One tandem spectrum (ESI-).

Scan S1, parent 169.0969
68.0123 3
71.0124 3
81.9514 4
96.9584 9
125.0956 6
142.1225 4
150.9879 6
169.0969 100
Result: Best ion formula, uncertain: C8H13N2O2-. This spectrum alone may not be enough to confirm it. Retention time: 174 s. Collision energy 35.

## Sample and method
Sample origin: Mus musculus
Acquired on: Thermo Q Exactive Orbitrap
Treatment: 13C-glucose infusion of dam for 3 hours
Material: fetal brain
Time: embryonic day 15
Health: normal pregnancy (euglycemic)
Genotype: wild type dam
Sample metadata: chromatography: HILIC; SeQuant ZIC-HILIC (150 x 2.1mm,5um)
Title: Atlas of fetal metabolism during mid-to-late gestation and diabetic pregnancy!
